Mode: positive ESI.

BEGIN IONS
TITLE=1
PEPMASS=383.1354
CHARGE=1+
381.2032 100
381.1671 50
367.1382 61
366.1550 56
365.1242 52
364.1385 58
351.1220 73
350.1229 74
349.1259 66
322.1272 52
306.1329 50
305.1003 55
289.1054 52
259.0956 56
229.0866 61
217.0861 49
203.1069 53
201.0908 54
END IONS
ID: Ion formula probably C18H23O9+. (p = 0.57). Elutes at 297 s.
Assigned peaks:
- 201.0908: C13H13O2+
- 203.1069: C13H15O2+
- 217.0861: C13H13O3+
- 229.0866: C14H13O3+
- 259.0956: C15H15O4+
- 365.1242: C18H21O8+ (loss of H2O)

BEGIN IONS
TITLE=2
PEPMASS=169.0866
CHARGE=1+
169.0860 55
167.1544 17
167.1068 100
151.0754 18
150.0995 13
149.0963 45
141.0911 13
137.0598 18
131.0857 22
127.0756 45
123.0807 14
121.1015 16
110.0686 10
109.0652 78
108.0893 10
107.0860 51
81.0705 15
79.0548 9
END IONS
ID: Likely formula C9H12O3 ([M+H]+, ion C9H13O3+). (p = 0.94). Elutes at 297 s.
Assigned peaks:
- 79.0548: C6H7+ (loss of C3H6O3)
- 81.0705: C6H9+ (loss of C3H4O3)
- 107.0860: C8H11+ (loss of CH2O3)
- 109.0652: C7H9O+ (loss of C2H4O2)
- 123.0807: C8H11O+ (loss of CH2O2)
- 127.0756: C7H11O2+ (loss of C2H2O)
- 137.0598: C8H9O2+ (loss of CH4O)
- 141.0911: C8H13O2+ (loss of CO)
- 151.0754: C9H11O2+ (loss of H2O)
- 169.0860: C9H13O3+ precursor

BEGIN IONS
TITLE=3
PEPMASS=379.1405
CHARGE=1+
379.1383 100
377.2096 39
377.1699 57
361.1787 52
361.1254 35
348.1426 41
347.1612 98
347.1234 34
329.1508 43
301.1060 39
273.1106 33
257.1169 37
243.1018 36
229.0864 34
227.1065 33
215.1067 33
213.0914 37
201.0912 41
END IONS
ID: Ion formula probably C19H23O8+. Elutes at 298 s.

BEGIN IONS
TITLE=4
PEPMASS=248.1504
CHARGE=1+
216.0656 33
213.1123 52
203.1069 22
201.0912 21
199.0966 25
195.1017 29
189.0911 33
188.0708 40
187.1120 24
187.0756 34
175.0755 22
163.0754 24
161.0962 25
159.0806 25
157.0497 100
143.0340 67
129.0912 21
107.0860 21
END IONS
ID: Ion formula probably C11H22NO5+. Elutes at 299 s.

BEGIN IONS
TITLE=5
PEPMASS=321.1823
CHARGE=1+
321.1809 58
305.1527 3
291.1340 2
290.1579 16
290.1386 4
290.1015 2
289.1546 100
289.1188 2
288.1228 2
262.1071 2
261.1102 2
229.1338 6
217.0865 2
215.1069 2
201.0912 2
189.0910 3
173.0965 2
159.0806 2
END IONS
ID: Neutral losses: CH4O to 289.1546. Ranked ion formulas (unconfirmed): C17H25N2O4+, score 0.21. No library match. Elutes at 299 s.

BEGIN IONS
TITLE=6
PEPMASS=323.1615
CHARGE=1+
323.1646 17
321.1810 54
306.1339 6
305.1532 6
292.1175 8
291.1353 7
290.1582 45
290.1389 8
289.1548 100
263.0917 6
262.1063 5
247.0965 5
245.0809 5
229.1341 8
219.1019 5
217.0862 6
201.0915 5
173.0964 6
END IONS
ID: Ion formula probably C16H23N2O5+. Elutes at 300 s.

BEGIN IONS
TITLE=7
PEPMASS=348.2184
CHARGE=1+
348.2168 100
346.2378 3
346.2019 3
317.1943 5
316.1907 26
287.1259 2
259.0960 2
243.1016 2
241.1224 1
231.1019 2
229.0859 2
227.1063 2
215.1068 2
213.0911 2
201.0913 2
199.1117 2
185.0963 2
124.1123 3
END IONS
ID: Likely formula C20H29NO4 ([M+H]+, ion C20H30NO4+). (p = 0.81). Elutes at 300 s.
Assigned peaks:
- 124.1123: C8H14N+
- 185.0963: C13H13O+
- 199.1117: C14H15O+
- 201.0913: C13H13O2+
- 215.1068: C14H15O2+
- 231.1019: C14H15O3+
- 316.1907: C19H26NO3+ (loss of CH4O)
- 348.2168: C20H30NO4+ precursor

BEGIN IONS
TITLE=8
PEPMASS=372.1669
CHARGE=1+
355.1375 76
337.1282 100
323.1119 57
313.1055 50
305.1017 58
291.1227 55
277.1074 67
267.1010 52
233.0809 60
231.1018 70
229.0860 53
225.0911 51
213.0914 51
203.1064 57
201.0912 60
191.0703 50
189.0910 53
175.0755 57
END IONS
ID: Ion formula probably C17H26NO8+. (p = 0.57). Elutes at 300 s.
Assigned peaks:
- 175.0755: C11H11O2+
- 189.0910: C12H13O2+
- 191.0703: C11H11O3+
- 201.0912: C13H13O2+
- 203.1064: C13H15O2+
- 213.0914: C14H13O2+
- 225.0911: C15H13O2+
- 229.0860: C14H13O3+
- 231.1018: C14H15O3+
- 277.1074: C15H17O5+ (loss of C2H9NO3)
- 291.1227: C16H19O5+ (loss of CH7NO3)
- 305.1017: C16H17O6+ (loss of CH9NO2)
- 323.1119: C16H19O7+ (loss of CH7NO)
- 337.1282: C17H21O7+ (loss of H2O + NH3)
- 355.1375: C17H23O8+ (loss of NH3)
Ranked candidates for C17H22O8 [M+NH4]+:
- Fusarenon X, CC(=O)OC1C(O)C2OC3C=C(C)C(=O)C(O)C3(CO)C1(C)C21CO1 0.13
- something else 0.87

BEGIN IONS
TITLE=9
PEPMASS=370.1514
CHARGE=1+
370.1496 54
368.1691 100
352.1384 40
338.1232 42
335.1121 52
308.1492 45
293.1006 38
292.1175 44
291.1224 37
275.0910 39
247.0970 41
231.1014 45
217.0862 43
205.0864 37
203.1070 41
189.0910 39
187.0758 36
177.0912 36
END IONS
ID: Ion formula probably C17H24NO8+. (p = 0.57). Elutes at 300 s.
Assigned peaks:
- 177.0912: C11H13O2+
- 187.0758: C12H11O2+
- 189.0910: C12H13O2+
- 203.1070: C13H15O2+
- 205.0864: C12H13O3+
- 217.0862: C13H13O3+
- 231.1014: C14H15O3+
- 247.0970: C14H15O4+
- 275.0910: C15H15O5+ (loss of C2H9NO3)
- 291.1224: C16H19O5+ (loss of CH5NO3)
- 292.1175: C15H18NO5+ (loss of C2H6O3)
- 308.1492: C16H22NO5+ (loss of CH2O3)
- 335.1121: C17H19O7+ (loss of H2O + NH3)
- 338.1232: C16H20NO7+ (loss of CH4O)
- 352.1384: C17H22NO7+ (loss of H2O)
- 370.1496: C17H24NO8+ precursor

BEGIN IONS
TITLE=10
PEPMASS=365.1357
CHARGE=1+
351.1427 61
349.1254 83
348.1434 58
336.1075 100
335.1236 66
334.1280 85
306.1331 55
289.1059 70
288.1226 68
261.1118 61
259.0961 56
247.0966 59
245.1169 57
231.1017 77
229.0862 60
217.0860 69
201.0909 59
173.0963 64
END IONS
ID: Likely calcium adduct ion: CaC11H28NO8Na+. (p = 0.71). Elutes at 302 s.

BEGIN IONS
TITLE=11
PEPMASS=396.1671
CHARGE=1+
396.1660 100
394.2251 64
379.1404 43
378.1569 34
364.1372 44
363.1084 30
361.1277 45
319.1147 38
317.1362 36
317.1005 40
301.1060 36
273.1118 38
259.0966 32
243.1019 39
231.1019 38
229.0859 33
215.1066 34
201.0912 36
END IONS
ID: Ion formula probably C19H26NO8+. (p = 0.57). Elutes at 303 s.
Assigned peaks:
- 201.0912: C13H13O2+
- 215.1066: C14H15O2+
- 229.0859: C14H13O3+
- 231.1019: C14H15O3+
- 243.1019: C15H15O3+
- 259.0966: C15H15O4+
- 273.1118: C16H17O4+
- 301.1060: C17H17O5+ (loss of C2H9NO3)
- 361.1277: C19H21O7+ (loss of H2O + NH3)
- 378.1569: C19H24NO7+ (loss of H2O)
- 379.1404: C19H23O8+ (loss of NH3)
- 396.1660: C19H26NO8+ precursor

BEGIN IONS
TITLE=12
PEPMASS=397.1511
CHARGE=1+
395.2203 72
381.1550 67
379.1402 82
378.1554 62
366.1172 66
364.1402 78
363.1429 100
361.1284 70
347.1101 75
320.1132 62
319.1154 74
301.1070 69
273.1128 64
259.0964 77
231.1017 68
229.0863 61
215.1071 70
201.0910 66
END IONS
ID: Ion formula C19H25O9+; adduct and structure open. (p = 0.93). Elutes at 304 s.
Assigned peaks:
- 201.0910: C13H13O2+
- 215.1071: C14H15O2+
- 229.0863: C14H13O3+
- 231.1017: C14H15O3+
- 259.0964: C15H15O4+
- 273.1128: C16H17O4+
- 301.1070: C17H17O5+ (loss of C2H8O4)
- 361.1284: C19H21O7+ (loss of 2 H2O)
- 379.1402: C19H23O8+ (loss of H2O)
Ranked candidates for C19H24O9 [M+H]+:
- CC(=O)OCC12C(C=C(C)C(=O)C1O)OC1C(O)C(OC(C)=O)C2(C)C12CO2 0.14
- CC(=O)OCC12C(C=C(C)C(=O)C1O)OC1C(OC(C)=O)C(O)C2(C)C12CO2 0.07
- 8-C-Glucosyl-(R)-aloesol, Cc1cc(O)c(C2OC(CO)C(O)C(O)C2O)c2oc(CC(C)O)cc(=O)c12 0.06
- something else 0.73

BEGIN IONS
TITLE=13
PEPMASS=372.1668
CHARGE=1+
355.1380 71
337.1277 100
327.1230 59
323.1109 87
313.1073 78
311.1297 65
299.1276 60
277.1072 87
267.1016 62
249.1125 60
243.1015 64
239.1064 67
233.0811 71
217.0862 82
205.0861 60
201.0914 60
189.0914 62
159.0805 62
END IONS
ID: Ion formula probably C17H26NO8+. (p = 0.57). Elutes at 308 s.
Assigned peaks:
- 159.0805: C11H11O+
- 189.0914: C12H13O2+
- 201.0914: C13H13O2+
- 205.0861: C12H13O3+
- 239.1064: C16H15O2+
- 243.1015: C15H15O3+
- 249.1125: C14H17O4+
- 277.1072: C15H17O5+ (loss of C2H9NO3)
- 337.1277: C17H21O7+ (loss of H2O + NH3)
- 355.1380: C17H23O8+ (loss of NH3)
Ranked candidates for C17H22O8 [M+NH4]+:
- Fusarenon X, CC(=O)OC1C(O)C2OC3C=C(C)C(=O)C(O)C3(CO)C1(C)C21CO1 0.31
- something else 0.69

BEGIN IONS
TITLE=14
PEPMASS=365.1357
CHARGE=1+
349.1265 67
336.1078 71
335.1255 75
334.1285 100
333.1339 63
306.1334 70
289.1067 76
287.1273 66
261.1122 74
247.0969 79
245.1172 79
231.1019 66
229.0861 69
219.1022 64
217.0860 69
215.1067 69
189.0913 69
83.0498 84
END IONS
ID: Likely calcium adduct ion: CaC11H28NO8Na+. A better scan would help confirm this. (p = 0.64). Elutes at 308 s.

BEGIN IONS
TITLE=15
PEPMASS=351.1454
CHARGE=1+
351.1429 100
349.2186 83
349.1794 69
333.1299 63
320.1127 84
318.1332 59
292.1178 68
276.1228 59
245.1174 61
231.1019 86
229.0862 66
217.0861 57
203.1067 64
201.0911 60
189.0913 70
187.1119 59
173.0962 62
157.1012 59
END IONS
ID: Ion formula probably C18H23O7+. (p = 0.90). Elutes at 309 s.
Assigned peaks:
- 157.1012: C12H13+
- 173.0962: C12H13O+
- 187.1119: C13H15O+
- 189.0913: C12H13O2+
- 201.0911: C13H13O2+
- 203.1067: C13H15O2+
- 217.0861: C13H13O3+
- 229.0862: C14H13O3+
- 231.1019: C14H15O3+
- 245.1174: C15H17O3+
- 351.1429: C18H23O7+ precursor

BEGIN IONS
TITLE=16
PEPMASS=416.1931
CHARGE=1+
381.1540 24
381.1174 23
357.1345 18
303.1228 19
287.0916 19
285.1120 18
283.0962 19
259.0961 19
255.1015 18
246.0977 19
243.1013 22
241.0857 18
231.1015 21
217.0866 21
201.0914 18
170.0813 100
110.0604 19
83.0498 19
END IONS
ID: Neutral losses: H2O + NH3 to 381.1540. Fragments with one fitting formula: 83.0498 C5H7O+. No formula scored well. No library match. Elutes at 311 s.

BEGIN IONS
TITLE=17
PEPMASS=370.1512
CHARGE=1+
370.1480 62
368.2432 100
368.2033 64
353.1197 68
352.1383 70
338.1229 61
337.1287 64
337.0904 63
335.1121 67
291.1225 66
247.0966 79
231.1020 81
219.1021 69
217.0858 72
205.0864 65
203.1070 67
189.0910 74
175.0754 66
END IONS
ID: Ion formula C17H24NO8+; adduct and structure open. (p = 0.99). Elutes at 313 s.
Assigned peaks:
- 175.0754: C11H11O2+
- 189.0910: C12H13O2+
- 203.1070: C13H15O2+
- 205.0864: C12H13O3+
- 217.0858: C13H13O3+
- 219.1021: C13H15O3+
- 231.1020: C14H15O3+
- 247.0966: C14H15O4+
- 291.1225: C16H19O5+ (loss of CH5NO3)
- 335.1121: C17H19O7+ (loss of H2O + NH3)
- 338.1229: C16H20NO7+ (loss of CH4O)
- 352.1383: C17H22NO7+ (loss of H2O)
- 370.1480: C17H24NO8+ precursor

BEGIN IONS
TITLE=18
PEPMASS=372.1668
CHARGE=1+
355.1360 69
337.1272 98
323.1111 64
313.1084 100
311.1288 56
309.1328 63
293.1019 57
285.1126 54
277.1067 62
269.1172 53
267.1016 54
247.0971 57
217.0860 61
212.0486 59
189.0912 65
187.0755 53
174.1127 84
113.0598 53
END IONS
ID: Ion formula probably C17H26NO8+. (p = 0.57). Elutes at 314 s.
Assigned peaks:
- 113.0598: C6H9O2+
- 174.1127: C8H16NO3+
- 187.0755: C12H11O2+
- 189.0912: C12H13O2+
- 247.0971: C14H15O4+
- 277.1067: C15H17O5+ (loss of C2H9NO3)
- 293.1019: C15H17O6+ (loss of C2H9NO2)
- 309.1328: C16H21O6+ (loss of CH5NO2)
- 337.1272: C17H21O7+ (loss of H2O + NH3)

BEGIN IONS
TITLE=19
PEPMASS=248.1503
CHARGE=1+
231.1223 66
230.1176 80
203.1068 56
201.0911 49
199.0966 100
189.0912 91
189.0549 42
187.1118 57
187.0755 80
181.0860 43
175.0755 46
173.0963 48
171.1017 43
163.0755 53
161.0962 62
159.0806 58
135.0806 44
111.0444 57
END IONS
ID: Ion formula probably C11H22NO5+. Elutes at 314 s.

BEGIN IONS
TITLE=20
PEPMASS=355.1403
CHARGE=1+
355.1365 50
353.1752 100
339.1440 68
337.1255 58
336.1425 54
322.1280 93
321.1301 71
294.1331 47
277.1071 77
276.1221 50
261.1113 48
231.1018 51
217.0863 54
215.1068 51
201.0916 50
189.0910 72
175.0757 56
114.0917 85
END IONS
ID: Ion formula probably C17H23O8+. (p = 0.86). Elutes at 314 s.
Assigned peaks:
- 175.0757: C11H11O2+
- 189.0910: C12H13O2+
- 201.0916: C13H13O2+
- 215.1068: C14H15O2+
- 217.0863: C13H13O3+
- 231.1018: C14H15O3+
- 261.1113: C15H17O4+ (loss of C2H6O4)
- 277.1071: C15H17O5+ (loss of C2H6O3)
- 355.1365: C17H23O8+ precursor

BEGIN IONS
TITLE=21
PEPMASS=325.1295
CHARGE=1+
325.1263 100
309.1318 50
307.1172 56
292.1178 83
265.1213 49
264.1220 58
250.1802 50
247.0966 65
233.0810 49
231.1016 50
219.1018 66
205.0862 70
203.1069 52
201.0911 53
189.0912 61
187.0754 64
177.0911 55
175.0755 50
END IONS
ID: Likely formula C16H20O7 ([M+H]+, ion C16H21O7+). (p = 0.85). Elutes at 314 s.
Assigned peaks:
- 175.0755: C11H11O2+
- 177.0911: C11H13O2+
- 187.0754: C12H11O2+
- 189.0912: C12H13O2+
- 201.0911: C13H13O2+
- 203.1069: C13H15O2+
- 205.0862: C12H13O3+
- 219.1018: C13H15O3+
- 231.1016: C14H15O3+ (loss of C2H6O4)
- 233.0810: C13H13O4+ (loss of C3H8O3)
- 247.0966: C14H15O4+ (loss of C2H6O3)
- 307.1172: C16H19O6+ (loss of H2O)
- 325.1263: C16H21O7+ precursor

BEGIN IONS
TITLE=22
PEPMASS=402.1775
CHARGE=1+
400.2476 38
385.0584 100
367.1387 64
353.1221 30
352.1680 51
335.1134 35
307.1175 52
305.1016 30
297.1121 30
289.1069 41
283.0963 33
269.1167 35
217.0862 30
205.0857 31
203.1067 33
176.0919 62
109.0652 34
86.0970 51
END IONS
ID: Ion formula probably C18H28NO9+. (p = 0.54). Elutes at 315 s.
Assigned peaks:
- 109.0652: C7H9O+
- 176.0919: C7H14NO4+
- 203.1067: C13H15O2+
- 205.0857: C12H13O3+
- 217.0862: C13H13O3+
- 269.1167: C17H17O3+
- 283.0963: C17H15O4+
- 289.1069: C16H17O5+
- 305.1016: C16H17O6+ (loss of C2H11NO3)
- 307.1175: C16H19O6+ (loss of C2H9NO3)
- 335.1134: C17H19O7+ (loss of CH9NO2)
- 353.1221: C17H21O8+ (loss of CH7NO)
- 367.1387: C18H23O8+ (loss of H2O + NH3)

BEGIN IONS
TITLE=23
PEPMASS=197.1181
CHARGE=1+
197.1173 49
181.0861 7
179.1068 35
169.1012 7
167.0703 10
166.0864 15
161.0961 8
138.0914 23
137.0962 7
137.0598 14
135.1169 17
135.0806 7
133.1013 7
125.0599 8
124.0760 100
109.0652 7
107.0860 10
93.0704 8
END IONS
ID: Ion formula C11H17O3+; adduct and structure open. Elutes at 316 s.

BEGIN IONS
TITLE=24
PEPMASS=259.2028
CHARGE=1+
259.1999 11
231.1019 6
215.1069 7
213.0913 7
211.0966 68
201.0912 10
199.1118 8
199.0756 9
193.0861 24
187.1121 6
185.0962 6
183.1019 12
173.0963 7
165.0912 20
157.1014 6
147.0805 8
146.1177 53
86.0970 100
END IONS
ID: [M+H]+ of C13H26N2O3; probably Leu-leu-ome, COC(=O)C(CC(C)C)NC(=O)C(N)CC(C)C or a near isomer. Likely class: Carboxylic acids and derivatives. (p = 0.71). Elutes at 316 s.
Assigned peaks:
- 86.0970: C5H12N+
- 146.1177: C7H16NO2+
- 259.1999: C13H27N2O3+ precursor

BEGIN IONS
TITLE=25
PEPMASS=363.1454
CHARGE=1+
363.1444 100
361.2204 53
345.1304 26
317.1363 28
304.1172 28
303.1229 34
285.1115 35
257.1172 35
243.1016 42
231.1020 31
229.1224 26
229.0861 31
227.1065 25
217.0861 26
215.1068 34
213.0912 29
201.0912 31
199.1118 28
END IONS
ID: Likely formula C19H22O7 ([M+H]+, ion C19H23O7+). (p = 0.91). Elutes at 317 s.
Assigned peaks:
- 199.1118: C14H15O+
- 201.0912: C13H13O2+
- 213.0912: C14H13O2+
- 215.1068: C14H15O2+
- 217.0861: C13H13O3+
- 227.1065: C15H15O2+
- 229.0861: C14H13O3+
- 229.1224: C15H17O2+
- 231.1020: C14H15O3+
- 243.1016: C15H15O3+
- 257.1172: C16H17O3+
- 285.1115: C17H17O4+ (loss of C2H6O3)
- 303.1229: C17H19O5+ (loss of C2H4O2)
- 363.1444: C19H23O7+ precursor

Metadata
Listed for the study as a whole: Synechococcus, environmental samples
MS platform: Q Exactive HF-X
Preparation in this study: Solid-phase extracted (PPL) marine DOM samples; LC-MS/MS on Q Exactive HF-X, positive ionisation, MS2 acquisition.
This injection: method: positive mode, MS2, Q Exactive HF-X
Title: DOM Interlab-LCMS 2021 - lab 18
